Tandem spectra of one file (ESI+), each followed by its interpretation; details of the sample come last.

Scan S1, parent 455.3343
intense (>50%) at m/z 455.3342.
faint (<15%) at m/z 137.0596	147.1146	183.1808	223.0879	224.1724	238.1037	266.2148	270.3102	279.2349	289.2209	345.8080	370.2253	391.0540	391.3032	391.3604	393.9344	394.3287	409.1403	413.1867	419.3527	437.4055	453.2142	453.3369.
Tentative composition C24H48NaO6+. Another ion of the same compound would help confirm this. RT = 5.4 min

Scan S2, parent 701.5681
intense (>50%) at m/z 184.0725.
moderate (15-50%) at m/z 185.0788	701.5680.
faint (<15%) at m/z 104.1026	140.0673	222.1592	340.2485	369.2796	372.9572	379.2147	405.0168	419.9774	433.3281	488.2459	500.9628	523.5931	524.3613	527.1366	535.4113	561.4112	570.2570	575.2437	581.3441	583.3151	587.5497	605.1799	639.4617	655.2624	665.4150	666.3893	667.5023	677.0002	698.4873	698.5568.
Tentatively the lipid SM 34:2;O2 (C39H77N2O6P, [M+H]+). This scan alone may not settle the call. RT = 5.3 min.
Fragment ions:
535.4113 = C29H60O6P+
523.5931 = C35H75N2+
184.0725 = C5H15NO4P+

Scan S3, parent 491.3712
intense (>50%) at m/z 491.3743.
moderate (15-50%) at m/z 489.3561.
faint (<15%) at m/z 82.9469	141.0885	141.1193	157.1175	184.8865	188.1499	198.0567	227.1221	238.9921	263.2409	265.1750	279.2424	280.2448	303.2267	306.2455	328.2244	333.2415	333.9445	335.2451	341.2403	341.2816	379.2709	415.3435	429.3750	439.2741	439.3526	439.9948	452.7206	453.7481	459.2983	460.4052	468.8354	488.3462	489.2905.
Tentative composition C30H51O5+. This scan alone may not settle the call. RT = 5.4 min

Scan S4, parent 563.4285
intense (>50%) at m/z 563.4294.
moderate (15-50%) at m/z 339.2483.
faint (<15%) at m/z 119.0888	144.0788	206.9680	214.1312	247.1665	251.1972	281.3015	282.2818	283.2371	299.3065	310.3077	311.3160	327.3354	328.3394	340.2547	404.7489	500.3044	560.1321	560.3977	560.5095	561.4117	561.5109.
C32H60NaO6+; most likely C32H60O6 as [M+Na]+. No structure assigned. This scan alone may not settle the call. RT = 5.5 min.
Fragment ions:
563.4294 = precursor
339.2483 = C18H36NaO4+

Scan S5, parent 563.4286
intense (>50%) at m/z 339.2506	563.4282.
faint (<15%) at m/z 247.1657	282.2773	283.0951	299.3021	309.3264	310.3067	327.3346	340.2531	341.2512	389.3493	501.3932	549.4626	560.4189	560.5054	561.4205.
C32H60NaO6+; most likely C32H60O6 as [M+Na]+. No structure assigned. This scan alone may not settle the call. RT = 5.5 min.
Fragment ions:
563.4282 = precursor
247.1657 = C14H24NaO2+

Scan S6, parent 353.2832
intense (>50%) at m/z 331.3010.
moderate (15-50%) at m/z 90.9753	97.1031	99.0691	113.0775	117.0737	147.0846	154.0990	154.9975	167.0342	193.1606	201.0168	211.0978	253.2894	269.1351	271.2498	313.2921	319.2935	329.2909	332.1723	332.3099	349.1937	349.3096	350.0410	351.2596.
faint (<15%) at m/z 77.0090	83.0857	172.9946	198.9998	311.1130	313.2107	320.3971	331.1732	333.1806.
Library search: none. No formula scored well. Losses from the precursor: H2S to 319.2935. Fragments with one fitting formula: 97.1031 C7H13+, 83.0857 C6H11+. RT = 5.4 min

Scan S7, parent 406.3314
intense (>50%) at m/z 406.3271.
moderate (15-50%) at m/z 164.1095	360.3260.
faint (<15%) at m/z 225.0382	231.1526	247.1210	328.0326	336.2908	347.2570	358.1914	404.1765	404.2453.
Tentative composition C25H44NO3+. RT = 5.5 min

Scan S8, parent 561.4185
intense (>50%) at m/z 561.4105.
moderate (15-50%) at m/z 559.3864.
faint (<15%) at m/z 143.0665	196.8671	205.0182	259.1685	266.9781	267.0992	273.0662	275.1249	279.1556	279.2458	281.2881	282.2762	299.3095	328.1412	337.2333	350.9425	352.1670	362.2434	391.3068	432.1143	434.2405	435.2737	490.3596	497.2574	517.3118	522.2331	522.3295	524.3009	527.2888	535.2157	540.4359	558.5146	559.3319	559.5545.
Tentative composition C32H58NaO6+. This scan alone may not settle the call. RT = 5.3 min

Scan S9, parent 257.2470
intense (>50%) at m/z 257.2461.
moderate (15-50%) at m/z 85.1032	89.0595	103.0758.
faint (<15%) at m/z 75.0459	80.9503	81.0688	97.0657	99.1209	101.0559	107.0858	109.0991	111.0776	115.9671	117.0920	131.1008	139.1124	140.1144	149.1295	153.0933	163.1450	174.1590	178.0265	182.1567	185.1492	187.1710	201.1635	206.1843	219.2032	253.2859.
C16H33O2+; most likely C16H32O2 as [M+H]+. No structure assigned. RT = 5.5 min

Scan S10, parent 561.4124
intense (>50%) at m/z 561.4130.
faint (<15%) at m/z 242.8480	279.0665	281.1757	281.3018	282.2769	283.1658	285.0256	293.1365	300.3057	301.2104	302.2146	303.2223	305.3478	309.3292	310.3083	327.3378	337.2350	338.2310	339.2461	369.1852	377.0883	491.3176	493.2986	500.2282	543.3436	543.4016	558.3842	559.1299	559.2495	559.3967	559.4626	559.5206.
Tentative composition C32H58NaO6+. This scan alone may not settle the call. RT = 5.4 min

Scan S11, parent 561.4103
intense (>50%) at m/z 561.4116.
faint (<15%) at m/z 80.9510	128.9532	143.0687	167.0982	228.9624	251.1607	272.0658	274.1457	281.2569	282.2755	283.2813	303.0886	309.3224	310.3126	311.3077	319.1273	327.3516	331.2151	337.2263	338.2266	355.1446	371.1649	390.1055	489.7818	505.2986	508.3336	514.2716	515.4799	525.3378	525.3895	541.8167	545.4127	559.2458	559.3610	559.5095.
Tentative composition C32H58NaO6+. This scan alone may not settle the call. RT = 5.4 min

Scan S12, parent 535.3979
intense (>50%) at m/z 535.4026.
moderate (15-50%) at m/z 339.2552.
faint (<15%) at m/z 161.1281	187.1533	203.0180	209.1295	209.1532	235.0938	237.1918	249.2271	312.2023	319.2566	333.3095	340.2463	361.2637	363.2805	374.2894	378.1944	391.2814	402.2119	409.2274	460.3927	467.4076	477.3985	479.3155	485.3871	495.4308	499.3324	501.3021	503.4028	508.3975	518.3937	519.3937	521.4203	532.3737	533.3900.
Tentative composition C32H55O6+. This scan alone may not settle the call. RT = 5.3 min

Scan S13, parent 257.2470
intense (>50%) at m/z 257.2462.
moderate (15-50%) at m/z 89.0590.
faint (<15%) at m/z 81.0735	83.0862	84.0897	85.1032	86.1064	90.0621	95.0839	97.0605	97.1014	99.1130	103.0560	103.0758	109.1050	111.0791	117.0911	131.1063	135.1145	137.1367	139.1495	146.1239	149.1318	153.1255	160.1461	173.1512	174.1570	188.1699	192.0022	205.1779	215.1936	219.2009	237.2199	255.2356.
C16H33O2+; most likely C16H32O2 as [M+H]+. No structure assigned. RT = 5.4 min

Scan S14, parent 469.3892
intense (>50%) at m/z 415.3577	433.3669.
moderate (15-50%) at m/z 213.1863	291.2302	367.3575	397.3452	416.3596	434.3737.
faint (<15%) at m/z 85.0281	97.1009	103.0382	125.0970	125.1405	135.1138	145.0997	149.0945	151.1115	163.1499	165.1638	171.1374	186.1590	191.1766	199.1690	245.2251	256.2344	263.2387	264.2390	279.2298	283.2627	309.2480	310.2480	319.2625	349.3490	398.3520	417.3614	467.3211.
Tentative composition C28H53O5+. RT = 5.4 min.
Fragment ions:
433.3669 = C28H49O3+
415.3577 = C28H47O2+
397.3452 = C28H45O+
367.3575 = C24H47O2+
349.3490 = C24H45O+
283.2627 = C18H35O2+
279.2298 = C18H31O2+
263.2387 = C18H31O+
245.2251 = C18H29+
213.1863 = C13H25O2+
199.1690 = C12H23O2+
171.1374 = C10H19O2+
165.1638 = C12H21+
163.1499 = C12H19+
151.1115 = C10H15O+
149.0945 = C10H13O+
145.0997 = C11H13+
125.0970 = C8H13O+
103.0382 = C4H7O3+
97.1009 = C7H13+
85.0281 = C4H5O2+

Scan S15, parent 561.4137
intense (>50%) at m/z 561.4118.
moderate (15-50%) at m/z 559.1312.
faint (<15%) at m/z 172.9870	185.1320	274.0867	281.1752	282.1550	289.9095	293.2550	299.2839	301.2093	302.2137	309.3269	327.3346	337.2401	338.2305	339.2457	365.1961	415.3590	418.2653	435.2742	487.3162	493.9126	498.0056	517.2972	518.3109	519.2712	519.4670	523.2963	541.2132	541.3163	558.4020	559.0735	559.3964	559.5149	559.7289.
Tentative composition C32H58NaO6+. This scan alone may not settle the call. RT = 5.4 min

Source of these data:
Organism or sample type: Homo sapiens
Instrument: maXis
Preparation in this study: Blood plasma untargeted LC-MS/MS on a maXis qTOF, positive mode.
Sample metadata: clinical group: before antibiotics; time: 480 min after dosing; material: blood plasma; treatment: probe drugs (omeprazole, dextromethorphan, caffeine, midazolam); method: LC-MS/MS positive mode maXis
Project: INN - Drug Metabolism Blood
Repository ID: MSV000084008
